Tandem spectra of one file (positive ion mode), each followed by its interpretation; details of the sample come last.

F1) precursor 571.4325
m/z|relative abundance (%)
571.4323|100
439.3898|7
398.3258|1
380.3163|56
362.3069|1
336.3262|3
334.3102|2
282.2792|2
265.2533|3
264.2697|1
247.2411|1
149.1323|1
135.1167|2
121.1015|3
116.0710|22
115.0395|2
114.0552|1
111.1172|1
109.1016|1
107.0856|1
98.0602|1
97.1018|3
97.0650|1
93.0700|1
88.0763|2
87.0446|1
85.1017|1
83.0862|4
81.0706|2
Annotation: Losses from the precursor: C5H8O4 to 439.3898. Tentative formulas, best first: C31H59N2O7+ (97% of fragment height). Assuming C31H59N2O7+: peaks explained: 439.3898 C26H51N2O3+, 380.3163 C23H42NO3+, 336.3262 C22H42NO+, 334.3102 C22H40NO+, 265.2533 C18H33O+, 121.1015 C9H13+, 116.0710 C5H10NO2+, 97.1018 C7H13+, 83.0862 C6H11+. tR 305 s.

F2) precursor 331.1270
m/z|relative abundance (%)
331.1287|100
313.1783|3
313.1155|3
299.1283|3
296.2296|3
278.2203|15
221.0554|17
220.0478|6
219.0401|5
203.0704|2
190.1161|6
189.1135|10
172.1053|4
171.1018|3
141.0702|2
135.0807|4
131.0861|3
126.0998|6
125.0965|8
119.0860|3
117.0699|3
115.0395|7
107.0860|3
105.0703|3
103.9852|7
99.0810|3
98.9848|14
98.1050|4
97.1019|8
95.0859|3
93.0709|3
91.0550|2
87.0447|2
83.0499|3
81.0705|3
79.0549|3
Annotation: Low-mass fragments fit 141.0702 C11H9+, 131.0861 C10H11+, 125.0965 C8H13O+, 119.0860 C9H11+, 117.0699 C9H9+, 115.0395 C5H7O3+, 107.0860 C8H11+, 105.0703 C8H9+, 99.0810 C6H11O+, 97.1019 C7H13+, 95.0859 C7H11+, 93.0709 C7H9+, 91.0550 C7H7+, 87.0447 C4H7O2+, 83.0499 C5H7O+, 81.0705 C6H9+, 79.0549 C6H7+. tR 308 s.

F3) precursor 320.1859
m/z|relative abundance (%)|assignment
209.1327|20|C16H17+ (C2H9NO4 lost)
195.1174|15|C15H15+ (C3H11NO4 lost)
194.1097|17|C15H14+•
181.1016|56|
180.0938|14|
179.0858|37|
178.0785|12|
171.0808|15|C12H11O+ (C6H15NO3 lost)
169.1012|28|C13H13+ (C5H13NO4 lost)
168.0937|14|C13H12+•
167.0859|99|C13H11+ (C5H15NO4 lost)
166.0780|49|C13H10+•
165.0700|82|C13H9+ (C5H17NO4 lost)
157.1016|14|C12H13+ (C6H13NO4 lost)
155.0858|72|C12H11+ (C6H15NO4 lost)
154.0778|38|C12H10+•
153.0700|52|C12H9+ (C6H17NO4 lost)
152.0624|40|C12H8+•
145.1016|17|C11H13+ (C7H13NO4 lost)
145.0648|21|C10H9O+ (C8H17NO3 lost)
143.0856|43|C11H11+ (C7H15NO4 lost)
142.0779|24|C11H10+•
141.0701|75|C11H9+ (C7H17NO4 lost)
131.0860|38|C10H11+ (C8H15NO4 lost)
129.0701|89|C10H9+ (C8H17NO4 lost)
128.0625|52|C10H8+•
119.0860|22|C9H11+
117.0702|57|C9H9+
115.0547|48|C9H7+
105.0704|54|C8H9+
95.0863|13|C7H11+
95.0496|34|C6H7O+
93.0706|31|C7H9+
91.0549|100|C7H7+
81.0706|20|C6H9+
79.0550|49|C6H7+
Annotation: Tentative composition C18H26NO4+. tR 311 s.

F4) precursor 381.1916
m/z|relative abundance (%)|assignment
381.1933|5|precursor
227.0915|8|C11H15O5+ (C9H14O2 lost)
213.0757|9|C10H13O5+ (C10H16O2 lost)
197.0810|4|C10H13O4+ (C10H16O3 lost)
195.1017|7|C11H15O3+ (C9H14O4 lost)
195.0649|4|
185.0810|4|
181.0497|100|C9H9O4+
177.0913|11|C11H13O2+
167.0702|5|C9H11O3+
157.0496|6|C7H9O4+
153.0548|43|C8H9O3+
149.0962|4|C10H13O+
137.0961|4|C9H13O+
137.0599|5|C8H9O2+
133.1013|8|C10H13+
131.0861|4|C10H11+
125.0600|11|C7H9O2+
121.0288|18|C7H5O2+
119.0861|6|C9H11+
115.0394|90|C5H7O3+
111.0809|8|C7H11O+
111.0445|14|C6H7O2+
109.1017|7|C8H13+
107.0860|7|C8H11+
107.0498|4|C7H7O+
105.0703|10|C8H9+
99.0445|5|C5H7O2+
95.0860|4|C7H11+
95.0498|6|C6H7O+
93.0704|17|C7H9+
91.0548|12|C7H7+
87.0447|20|C4H7O2+
83.0862|11|C6H11+
81.0706|6|C6H9+
79.0549|10|C6H7+
Annotation: Likely formula C20H28O7 ([M+H]+, ion C20H29O7+). tR 312 s.

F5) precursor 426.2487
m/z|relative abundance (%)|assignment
381.1918|4|
363.1808|7|C20H27O6+ (C2H9NO lost)
227.0919|7|C11H15O5+ (C11H21NO2 lost)
213.0759|14|C10H13O5+
197.0813|5|C10H13O4+
195.1021|7|C11H15O3+
195.0659|6|C10H11O4+
185.0816|3|
181.0497|100|C9H9O4+
177.0911|7|C11H13O2+
167.0707|5|C9H11O3+
161.0968|3|
159.0808|3|
153.0548|28|C8H9O3+
149.0957|3|
137.0964|5|C9H13O+
137.0603|4|
133.1016|7|C10H13+
131.0858|4|
125.0602|7|C7H9O2+
121.0286|8|C7H5O2+
119.0860|4|C9H11+
115.0394|61|C5H7O3+
111.0809|8|C7H11O+
111.0445|7|C6H7O2+
109.1016|4|C8H13+
107.0862|5|C8H11+
105.0706|5|C8H9+
99.0447|3|
95.0496|3|
93.0706|9|C7H9+
91.0549|6|C7H7+
87.0447|10|C4H7O2+
83.0864|8|C6H11+
81.0704|4|
79.0549|7|C6H7+
Annotation: Likely formula C22H32O7 ([M+NH4]+, ion C22H36NO7+). tR 312 s.

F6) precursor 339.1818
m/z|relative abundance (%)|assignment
321.1698|8|C18H25O5+ (H2O lost)
307.1545|5|C17H23O5+ (CH4O lost)
289.1440|5|C17H21O4+ (CH6O2 lost)
279.1963|2|
243.1395|2|
229.1234|2|
207.1386|2|
153.0912|11|C9H13O2+ (C9H14O4 lost)
135.0809|5|C9H11O+
125.0962|2|
123.0808|2|
115.0394|100|C5H7O3+
109.0651|1|
107.0860|17|C8H11+
95.0861|2|
95.0500|2|
93.0706|12|C7H9+
91.0550|2|
87.0447|12|C4H7O2+
85.0290|2|
81.0705|3|
79.0550|5|C6H7+
Annotation: Tentative composition C18H27O6+. Another ion of the same compound would help confirm this. tR 313 s.

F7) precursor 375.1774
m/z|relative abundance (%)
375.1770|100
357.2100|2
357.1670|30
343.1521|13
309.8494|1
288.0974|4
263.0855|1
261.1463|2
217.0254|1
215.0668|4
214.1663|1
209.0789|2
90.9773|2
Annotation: Losses from the precursor: H2O to 357.1670, CH4O to 343.1521. Tentative formulas, best first: C16H27N2O8+ (65% of fragment height). tR 313 s.

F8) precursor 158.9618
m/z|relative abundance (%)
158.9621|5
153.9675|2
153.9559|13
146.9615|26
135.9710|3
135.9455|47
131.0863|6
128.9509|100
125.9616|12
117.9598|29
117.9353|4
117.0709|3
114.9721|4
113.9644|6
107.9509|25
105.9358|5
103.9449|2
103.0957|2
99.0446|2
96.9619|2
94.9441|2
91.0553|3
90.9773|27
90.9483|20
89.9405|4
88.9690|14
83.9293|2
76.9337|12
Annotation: Reads as inorganic or metal-containing ion. tR 314 s.

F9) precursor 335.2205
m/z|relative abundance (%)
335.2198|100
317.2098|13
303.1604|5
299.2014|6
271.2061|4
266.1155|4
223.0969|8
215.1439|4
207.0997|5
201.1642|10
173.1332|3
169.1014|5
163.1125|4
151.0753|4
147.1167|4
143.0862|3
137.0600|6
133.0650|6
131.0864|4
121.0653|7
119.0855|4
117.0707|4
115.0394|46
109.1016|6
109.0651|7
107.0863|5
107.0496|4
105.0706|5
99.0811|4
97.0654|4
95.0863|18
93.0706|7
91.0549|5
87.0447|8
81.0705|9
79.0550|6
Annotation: Losses from the precursor: 2 H2O to 299.2014. Tentative formulas, best first: C20H31O4+ (86% of fragment height). Assuming C20H31O4+: peaks explained: 299.2014 C20H27O2+, 271.2061 C19H27O+, 223.0969 C12H15O4+, 215.1439 C15H19O+, 201.1642 C15H21+, 173.1332 C13H17+, 169.1014 C13H13+, 163.1125 C11H15O+, 151.0753 C9H11O2+, 147.1167 C11H15+, 143.0862 C11H11+, 137.0600 C8H9O2+, 133.0650 C9H9O+, 131.0864 C10H11+, 121.0653 C8H9O+, 119.0855 C9H11+, 117.0707 C9H9+, 115.0394 C5H7O3+, 109.1016 C8H13+, 109.0651 C7H9O+, 107.0863 C8H11+, 107.0496 C7H7O+, 105.0706 C8H9+, 99.0811 C6H11O+, 97.0654 C6H9O+, 95.0863 C7H11+, 93.0706 C7H9+, 91.0549 C7H7+, 87.0447 C4H7O2+, 81.0705 C6H9+, 79.0550 C6H7+. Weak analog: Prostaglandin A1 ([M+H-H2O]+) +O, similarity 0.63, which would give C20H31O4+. tR 314 s.

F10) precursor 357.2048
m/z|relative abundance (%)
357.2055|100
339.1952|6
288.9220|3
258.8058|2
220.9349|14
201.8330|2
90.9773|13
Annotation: Tentative composition C20H30NaO4+. tR 315 s.

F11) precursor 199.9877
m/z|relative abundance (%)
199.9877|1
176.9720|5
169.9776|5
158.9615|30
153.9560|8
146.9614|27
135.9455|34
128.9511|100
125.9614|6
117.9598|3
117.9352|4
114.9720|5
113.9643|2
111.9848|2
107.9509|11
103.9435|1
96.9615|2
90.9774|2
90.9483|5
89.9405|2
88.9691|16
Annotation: Reads as inorganic or metal-containing ion. tR 317 s.

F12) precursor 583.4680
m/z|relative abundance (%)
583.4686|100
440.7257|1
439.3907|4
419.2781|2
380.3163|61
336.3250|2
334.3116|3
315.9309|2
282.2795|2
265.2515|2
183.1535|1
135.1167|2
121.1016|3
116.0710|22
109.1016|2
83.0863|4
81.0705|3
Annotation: Tentative formulas, best first: C33H63N2O6+ (77% of fragment height). Assuming C33H63N2O6+: peaks explained: 439.3907 C26H51N2O3+, 380.3163 C23H42NO3+, 334.3116 C22H40NO+, 121.1016 C9H13+, 116.0710 C5H10NO2+, 83.0863 C6H11+, 81.0705 C6H9+. tR 318 s.

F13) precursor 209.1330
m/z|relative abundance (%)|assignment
209.1332|100|precursor
207.1180|1|
195.0665|1|
194.1096|9|C15H14+•
181.1013|20|C14H13+ (C2H4 lost)
180.0940|8|C14H12+•
179.0856|9|C14H11+ (C2H6 lost)
177.0552|4|
168.0937|3|
167.0858|31|C13H11+ (C3H6 lost)
166.0784|6|C13H10+•
165.0702|8|C13H9+ (C3H8 lost)
155.0853|2|C12H11+ (C4H6 lost)
153.0908|1|
153.0704|3|C12H9+ (C4H8 lost)
152.0625|1|
149.0598|5|
145.0004|2|
143.9972|3|
141.0699|2|C11H9+ (C5H8 lost)
129.0703|1|C10H9+ (C6H8 lost)
126.9897|2|
125.9866|5|
121.1018|1|C9H13+ (C7H4 lost)
121.0654|1|
120.9802|1|
117.9597|6|
116.8700|1|
105.0701|2|C8H9+ (C8H8 lost)
102.9709|3|
95.0862|1|
93.0706|1|C7H9+ (C9H8 lost)
91.0548|2|C7H7+ (C9H10 lost)
85.9637|5|
84.9604|27|
81.0706|3|C6H9+ (C10H8 lost)
Annotation: Tentative composition C16H17+. tR 322 s.

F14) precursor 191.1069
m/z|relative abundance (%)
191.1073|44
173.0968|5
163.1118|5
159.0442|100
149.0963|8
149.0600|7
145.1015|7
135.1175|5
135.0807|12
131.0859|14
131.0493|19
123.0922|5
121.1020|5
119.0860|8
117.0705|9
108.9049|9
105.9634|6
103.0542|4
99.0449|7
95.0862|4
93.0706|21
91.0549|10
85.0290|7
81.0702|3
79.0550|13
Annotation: Ion formula C12H15O2+; adduct and structure open. tR 326 s.

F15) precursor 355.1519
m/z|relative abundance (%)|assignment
355.1513|100|precursor
318.9844|2|
308.9015|7|
286.0811|13|C14H15NaO5+•
218.8695|2|
172.9186|2|
169.1225|7|C10H17O2+ (C9H7NaO3 lost)
123.9732|2|
115.0392|6|C5H7O3+
109.1016|8|C8H13+
97.1016|2|C7H13+
Annotation: Tentative composition C19H24NaO5+. tR 328 s.

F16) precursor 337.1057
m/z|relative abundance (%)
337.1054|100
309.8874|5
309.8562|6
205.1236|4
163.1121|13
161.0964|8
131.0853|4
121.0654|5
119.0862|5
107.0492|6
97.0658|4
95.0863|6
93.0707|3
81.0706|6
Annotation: Low-mass fragments fit 131.0853 C10H11+, 121.0654 C8H9O+, 119.0862 C9H11+, 97.0658 C6H9O+, 95.0863 C7H11+, 93.0707 C7H9+, 81.0706 C6H9+. Tentative formulas, best first: C20H17O5+ (79% of fragment height). tR 340 s.

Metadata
Species: Stachytarpheta cayennensis
Mass spectrometer: Q Exactive
Preparation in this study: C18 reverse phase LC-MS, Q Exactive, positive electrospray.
Material: plant
Latitude and longitude as deposited: 21.64 N, 158.07 W
Method: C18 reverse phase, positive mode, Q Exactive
Extract: methanol-water (4:1)
Title: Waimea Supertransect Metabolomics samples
